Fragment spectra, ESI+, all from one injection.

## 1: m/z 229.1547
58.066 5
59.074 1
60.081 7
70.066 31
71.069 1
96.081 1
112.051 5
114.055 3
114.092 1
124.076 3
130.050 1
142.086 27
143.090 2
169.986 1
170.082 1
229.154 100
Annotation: [M]+ of C11H21N2O3; best candidate, uncertain: Tmap, CC(C(=O)N1CCCC1C(=O)[O-])[N+](C)(C)C. Class: Carboxylic acids and derivatives. Confidence 0.70. RT 0.3 min.
Chance of each structure for C11H20N2O3 [M]+: Tmap, CC(C(=O)N1CCCC1C(=O)[O-])[N+](C)(C)C 70%; not listed 30%
Peaks: 229.154 precursor; 142.086 C7H12NO2+ (loss of C4H9NO); 124.076 C7H10NO+ (loss of C4H11NO2); 114.092 C6H12NO+ (loss of C5H9NO2); 114.055 C5H8NO2+ (loss of C6H13NO); 70.066 C4H8N+ (loss of C7H13NO3); 60.081 C3H10N+ (loss of C8H11NO3); 58.066 C3H8N+ (loss of C8H13NO3)

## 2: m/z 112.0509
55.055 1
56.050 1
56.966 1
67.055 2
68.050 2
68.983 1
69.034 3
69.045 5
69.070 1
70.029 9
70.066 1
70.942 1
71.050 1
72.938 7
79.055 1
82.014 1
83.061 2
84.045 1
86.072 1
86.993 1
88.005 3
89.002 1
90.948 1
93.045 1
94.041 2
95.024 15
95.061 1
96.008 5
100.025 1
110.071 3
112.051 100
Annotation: Best ion formula, uncertain: C4H6N3O+. Confidence 0.68. RT 0.3 min.
Chance of each structure for C4H5N3O [M+H]+: Cytosine, N=c1ccnc(O)[nH]1 14%; Isocytosine, Nc1nc(=O)cc[nH]1 10%; not listed 76%
Peaks: 112.051 precursor; 95.024 C4H3N2O+ (loss of NH3); 94.041 C4H4N3+ (loss of H2O); 70.029 C3H4NO+ (loss of CH2N2); 69.045 C3H5N2+ (loss of HNCO)

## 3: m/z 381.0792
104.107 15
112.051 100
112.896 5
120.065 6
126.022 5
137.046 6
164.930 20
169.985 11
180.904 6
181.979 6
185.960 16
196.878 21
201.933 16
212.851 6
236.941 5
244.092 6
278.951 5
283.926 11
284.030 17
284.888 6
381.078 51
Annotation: Reads as inorganic or metal-containing ion. Confidence 0.80. RT 0.3 min.

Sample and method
Mass spectrometer: Q Exactive
Run type: pooled QC
Method: C8 column, positive mode, Q Exactive
Project: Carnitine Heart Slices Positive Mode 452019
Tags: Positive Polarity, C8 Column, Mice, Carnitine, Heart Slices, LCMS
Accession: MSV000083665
